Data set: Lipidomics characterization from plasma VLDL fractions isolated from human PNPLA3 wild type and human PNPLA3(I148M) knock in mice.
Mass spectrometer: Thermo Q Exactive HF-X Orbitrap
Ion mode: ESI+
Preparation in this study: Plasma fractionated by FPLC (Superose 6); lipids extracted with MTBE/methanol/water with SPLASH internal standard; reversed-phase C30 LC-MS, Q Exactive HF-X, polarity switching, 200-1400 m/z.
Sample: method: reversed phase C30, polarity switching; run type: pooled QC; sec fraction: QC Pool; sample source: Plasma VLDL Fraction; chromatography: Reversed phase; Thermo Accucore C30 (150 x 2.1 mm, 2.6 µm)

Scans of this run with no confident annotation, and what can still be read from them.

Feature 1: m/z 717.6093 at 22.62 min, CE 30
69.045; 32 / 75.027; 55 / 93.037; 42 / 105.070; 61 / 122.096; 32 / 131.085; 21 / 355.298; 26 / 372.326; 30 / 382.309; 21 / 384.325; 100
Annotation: Small ions: 131.085 C10H11+, 122.096 C8H12N+, 105.070 C8H9+, 69.045 C3H5N2+.

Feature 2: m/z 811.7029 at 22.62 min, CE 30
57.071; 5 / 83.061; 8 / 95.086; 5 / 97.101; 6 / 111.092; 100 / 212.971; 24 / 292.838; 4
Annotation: Small ions: 111.092 C6H11N2+, 97.101 C7H13+, 95.086 C7H11+, 83.061 C4H7N2+.

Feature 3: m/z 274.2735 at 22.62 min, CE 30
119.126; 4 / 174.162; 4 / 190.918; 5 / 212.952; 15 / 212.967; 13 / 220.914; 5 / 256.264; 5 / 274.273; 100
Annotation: Precursor loses H2O to 256.264. Ion formula probably C16H36NO2+.

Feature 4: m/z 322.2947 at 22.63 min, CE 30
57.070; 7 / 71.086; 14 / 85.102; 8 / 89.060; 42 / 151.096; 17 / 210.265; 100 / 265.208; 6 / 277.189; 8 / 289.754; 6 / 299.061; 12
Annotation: C17H40NO4+; most likely C17H36O4 as [M+NH4]+. No structure assigned.

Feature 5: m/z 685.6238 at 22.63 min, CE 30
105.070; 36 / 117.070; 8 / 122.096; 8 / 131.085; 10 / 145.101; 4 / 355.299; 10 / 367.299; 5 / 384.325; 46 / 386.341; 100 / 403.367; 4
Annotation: Ion formula probably C44H81N2O3+.

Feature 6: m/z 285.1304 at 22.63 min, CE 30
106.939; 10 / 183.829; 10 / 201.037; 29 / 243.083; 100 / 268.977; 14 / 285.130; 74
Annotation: Precursor loses C3H6 to 243.083. Candidate ion formulas, none certain: C18H21OS+, score 0.33.

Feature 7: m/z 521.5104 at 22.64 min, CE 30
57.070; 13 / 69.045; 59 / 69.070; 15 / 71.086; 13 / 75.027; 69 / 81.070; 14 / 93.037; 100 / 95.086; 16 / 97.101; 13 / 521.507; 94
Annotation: Small ions: 95.086 C7H11+, 81.070 C6H9+, 71.086 C5H11+, 69.070 C5H9+, 69.045 C3H5N2+.

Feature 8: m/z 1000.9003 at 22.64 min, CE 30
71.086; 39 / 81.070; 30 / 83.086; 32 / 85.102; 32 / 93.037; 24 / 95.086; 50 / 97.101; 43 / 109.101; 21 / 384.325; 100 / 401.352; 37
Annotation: Small ions: 97.101 C7H13+, 95.086 C7H11+, 85.102 C6H13+, 83.086 C6H11+, 71.086 C5H11+.

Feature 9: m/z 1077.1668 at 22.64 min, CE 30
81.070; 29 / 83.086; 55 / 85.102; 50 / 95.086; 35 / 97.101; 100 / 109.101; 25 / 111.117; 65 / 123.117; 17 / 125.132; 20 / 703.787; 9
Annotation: Small ions: 111.117 C8H15+, 97.101 C7H13+, 95.086 C7H11+, 85.102 C6H13+, 83.086 C6H11+.

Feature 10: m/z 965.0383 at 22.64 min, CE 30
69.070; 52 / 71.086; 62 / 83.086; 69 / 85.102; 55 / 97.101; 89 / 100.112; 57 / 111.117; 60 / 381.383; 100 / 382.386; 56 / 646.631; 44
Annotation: Small ions: 111.117 C8H15+, 100.112 C6H14N+, 97.101 C7H13+, 83.086 C6H11+, 71.086 C5H11+.

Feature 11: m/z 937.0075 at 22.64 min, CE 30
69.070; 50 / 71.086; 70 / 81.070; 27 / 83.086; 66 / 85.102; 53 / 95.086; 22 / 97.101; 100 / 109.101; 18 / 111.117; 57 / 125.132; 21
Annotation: Small ions: 111.117 C8H15+, 97.101 C7H13+, 85.102 C6H13+, 83.086 C6H11+, 71.086 C5H11+.

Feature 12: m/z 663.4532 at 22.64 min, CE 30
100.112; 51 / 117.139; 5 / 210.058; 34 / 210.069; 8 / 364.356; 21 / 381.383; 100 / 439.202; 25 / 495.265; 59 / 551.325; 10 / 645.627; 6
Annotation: C42H64O4P+; most likely C42H63O4P as [M+H]+. No structure assigned.

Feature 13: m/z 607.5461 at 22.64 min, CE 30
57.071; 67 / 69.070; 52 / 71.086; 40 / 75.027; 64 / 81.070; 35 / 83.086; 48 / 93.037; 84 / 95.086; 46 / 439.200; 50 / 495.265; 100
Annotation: Small ions: 95.086 C7H11+, 83.086 C6H11+, 81.070 C6H9+, 69.070 C5H9+.

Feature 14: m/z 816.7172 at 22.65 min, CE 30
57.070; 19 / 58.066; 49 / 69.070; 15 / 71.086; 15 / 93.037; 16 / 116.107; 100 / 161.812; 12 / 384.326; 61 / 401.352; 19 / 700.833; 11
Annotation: Small ions: 116.107 C6H14NO+, 71.086 C5H11+, 69.070 C5H9+, 57.070 C4H9+.

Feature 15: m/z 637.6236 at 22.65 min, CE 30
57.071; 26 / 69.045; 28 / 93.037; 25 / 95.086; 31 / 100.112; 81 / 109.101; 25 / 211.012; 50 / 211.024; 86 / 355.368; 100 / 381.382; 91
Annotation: C40H81N2O3+; most likely C40H80N2O3 as [M+H]+. No structure assigned.

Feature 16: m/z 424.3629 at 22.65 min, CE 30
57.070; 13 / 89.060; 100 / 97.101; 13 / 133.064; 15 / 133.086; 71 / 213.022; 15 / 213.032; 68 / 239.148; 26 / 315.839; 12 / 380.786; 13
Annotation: Likely Laureth-5, CCCCCCCCCCCCOCCOCCOCCOCCOCCO or a close isomer (C22H46O6, [M+NH4]+). Class: Organooxygen compounds. A better scan would help confirm this. The spectrum may be mixed.
Candidates for C22H46O6 [M+NH4]+, with the chance of each: Laureth-5, CCCCCCCCCCCCOCCOCCOCCOCCOCCO: 32%; CCCCCCCCCCC(C)OCCOCCOCCOCCOCCO: 15%; not listed: 53%

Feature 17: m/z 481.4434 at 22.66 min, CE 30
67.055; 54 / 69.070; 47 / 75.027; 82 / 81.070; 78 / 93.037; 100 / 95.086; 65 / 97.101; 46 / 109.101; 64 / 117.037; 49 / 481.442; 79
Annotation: Small ions: 109.101 C8H13+, 95.086 C7H11+, 81.070 C6H9+, 69.070 C5H9+, 67.055 C5H7+. Candidate ion formulas, none certain: C31H61OS+, score 0.33.

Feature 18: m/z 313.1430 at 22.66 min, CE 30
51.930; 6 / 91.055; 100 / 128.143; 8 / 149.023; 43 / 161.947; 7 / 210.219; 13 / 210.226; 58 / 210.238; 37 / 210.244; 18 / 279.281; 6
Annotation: [M+H]+ of C19H20O4; a weak lead is Benzyl butyl phthalate, CCCCOC(=O)c1ccccc1C(=O)OCc1ccccc1 or something close to it. Class: Benzene and substituted derivatives.
Candidates for C19H20O4 [M+H]+, with the chance of each: Benzyl butyl phthalate, CCCCOC(=O)c1ccccc1C(=O)OCc1ccccc1: 62%; 4-O-benzyl 1-O-butyl benzene-1,4-dicarboxylate, CCCCOC(=O)c1ccc(C(=O)OCc2ccccc2)cc1: 4%; not listed: 34%

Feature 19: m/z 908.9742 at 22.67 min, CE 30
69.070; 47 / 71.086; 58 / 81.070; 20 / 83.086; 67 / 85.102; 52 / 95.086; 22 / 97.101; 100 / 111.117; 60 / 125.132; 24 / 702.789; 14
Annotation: Small ions: 111.117 C8H15+, 97.101 C7H13+, 85.102 C6H13+, 83.086 C6H11+, 71.086 C5H11+.

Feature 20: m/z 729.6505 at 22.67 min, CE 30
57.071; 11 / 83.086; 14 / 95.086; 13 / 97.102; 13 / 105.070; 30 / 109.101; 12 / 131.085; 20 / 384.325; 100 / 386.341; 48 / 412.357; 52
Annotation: Small ions: 131.085 C10H11+, 105.070 C8H9+, 97.102 C7H13+, 95.086 C7H11+, 83.086 C6H11+. Candidate ion formulas, none certain: C46H85N2O4+, score 0.33.

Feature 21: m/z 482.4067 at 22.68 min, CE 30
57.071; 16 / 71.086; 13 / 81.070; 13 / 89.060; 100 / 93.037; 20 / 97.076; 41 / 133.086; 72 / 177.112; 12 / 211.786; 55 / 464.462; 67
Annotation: Small ions: 133.086 C6H13O3+, 97.076 C5H9N2+, 89.060 C4H9O2+, 81.070 C6H9+, 71.086 C5H11+. The spectrum may be mixed.

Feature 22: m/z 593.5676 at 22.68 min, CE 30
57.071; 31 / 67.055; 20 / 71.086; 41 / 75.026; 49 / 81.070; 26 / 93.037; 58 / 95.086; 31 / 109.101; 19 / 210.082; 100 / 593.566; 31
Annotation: Small ions: 109.101 C8H13+, 95.086 C7H11+, 81.070 C6H9+, 71.086 C5H11+.

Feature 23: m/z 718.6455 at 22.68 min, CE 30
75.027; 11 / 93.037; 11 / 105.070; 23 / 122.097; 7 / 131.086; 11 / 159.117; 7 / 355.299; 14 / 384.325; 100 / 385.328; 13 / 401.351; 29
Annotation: Small ions: 159.117 C12H15+, 131.086 C10H11+, 122.097 C8H12N+, 105.070 C8H9+. Candidate ion formulas, none certain: C42H89NO5P+, score 0.25.

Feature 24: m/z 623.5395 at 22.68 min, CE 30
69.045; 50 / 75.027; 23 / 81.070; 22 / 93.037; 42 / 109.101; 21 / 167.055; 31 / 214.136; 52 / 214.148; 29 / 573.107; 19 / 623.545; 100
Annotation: Small ions: 109.101 C8H13+, 81.070 C6H9+, 69.045 C3H5N2+.

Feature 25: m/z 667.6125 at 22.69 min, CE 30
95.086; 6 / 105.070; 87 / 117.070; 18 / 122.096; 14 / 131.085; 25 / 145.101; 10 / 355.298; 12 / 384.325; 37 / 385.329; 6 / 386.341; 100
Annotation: Small ions: 145.101 C11H13+, 131.085 C10H11+, 122.096 C8H12N+, 117.070 C9H9+, 105.070 C8H9+.

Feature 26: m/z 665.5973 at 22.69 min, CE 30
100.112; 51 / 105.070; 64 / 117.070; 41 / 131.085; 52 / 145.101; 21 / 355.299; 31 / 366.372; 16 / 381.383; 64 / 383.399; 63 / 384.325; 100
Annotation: Small ions: 145.101 C11H13+, 131.085 C10H11+, 117.070 C9H9+, 105.070 C8H9+, 100.112 C6H14N+. The spectrum may be mixed.

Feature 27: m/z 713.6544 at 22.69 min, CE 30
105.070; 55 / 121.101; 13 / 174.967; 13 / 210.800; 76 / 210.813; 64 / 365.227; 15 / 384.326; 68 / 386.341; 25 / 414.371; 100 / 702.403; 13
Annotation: Small ions: 105.070 C8H9+.

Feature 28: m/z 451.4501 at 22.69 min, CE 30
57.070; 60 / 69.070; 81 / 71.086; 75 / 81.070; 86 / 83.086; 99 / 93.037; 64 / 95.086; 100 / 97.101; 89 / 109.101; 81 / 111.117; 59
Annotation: Ion formula probably C30H59O2+.
Candidates for C30H58O2 [M+H]+, with the chance of each: Cetyl myristoleate, CCCCC=CCCCCCCCC(=O)OCCCCCCCCCCCCCCCC: 11%; Lauryl oleate, CCCCCCCCC=CCCCCCCCC(=O)OCCCCCCCCCCCC: 6%; not listed: 83%

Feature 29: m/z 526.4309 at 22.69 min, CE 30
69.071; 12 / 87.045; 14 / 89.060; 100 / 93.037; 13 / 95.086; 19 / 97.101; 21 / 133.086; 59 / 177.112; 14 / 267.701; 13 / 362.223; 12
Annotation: Ion formula probably C27H60NO8+.
Candidates for C27H56O8 [M+NH4]+, with the chance of each: CCCCCCCCCCCCCOCCOCCOCCOCCOCCOCCOCCO: 11%; CC(C)CCCCCCCCCCOCCOCCOCCOCCOCCOCCOCCO: 3%; CCCCCCCCCCCC(C)OCCOCCOCCOCCOCCOCCOCCO (in silico): 3%; not listed: 83%

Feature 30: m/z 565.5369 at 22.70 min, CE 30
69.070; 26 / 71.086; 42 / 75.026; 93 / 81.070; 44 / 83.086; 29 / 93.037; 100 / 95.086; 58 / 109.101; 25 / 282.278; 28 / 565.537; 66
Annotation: Small ions: 95.086 C7H11+, 83.086 C6H11+, 81.070 C6H9+, 71.086 C5H11+, 69.070 C5H9+. Candidate ion formulas, none certain: C37H73OS+, score 0.44. The spectrum may be mixed.

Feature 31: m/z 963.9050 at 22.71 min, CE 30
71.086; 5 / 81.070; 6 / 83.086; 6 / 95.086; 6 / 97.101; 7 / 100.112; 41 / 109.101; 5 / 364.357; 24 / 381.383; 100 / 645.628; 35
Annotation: Small ions: 100.112 C6H14N+, 97.101 C7H13+, 95.086 C7H11+, 83.086 C6H11+, 81.070 C6H9+.

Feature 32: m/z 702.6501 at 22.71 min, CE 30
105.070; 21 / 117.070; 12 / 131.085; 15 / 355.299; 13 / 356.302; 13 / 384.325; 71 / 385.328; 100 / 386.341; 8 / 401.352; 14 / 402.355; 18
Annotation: Small ions: 131.085 C10H11+, 117.070 C9H9+, 105.070 C8H9+. The spectrum may be mixed.

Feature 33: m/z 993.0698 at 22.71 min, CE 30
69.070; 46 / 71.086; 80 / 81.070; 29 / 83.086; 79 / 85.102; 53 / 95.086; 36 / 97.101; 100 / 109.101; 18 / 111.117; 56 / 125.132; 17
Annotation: Small ions: 111.117 C8H15+, 97.101 C7H13+, 85.102 C6H13+, 83.086 C6H11+, 71.086 C5H11+.

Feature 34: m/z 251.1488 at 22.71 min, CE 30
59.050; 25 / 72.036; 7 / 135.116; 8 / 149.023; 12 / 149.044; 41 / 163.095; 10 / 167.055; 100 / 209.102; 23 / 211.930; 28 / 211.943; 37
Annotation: Reads as siloxane background ion.
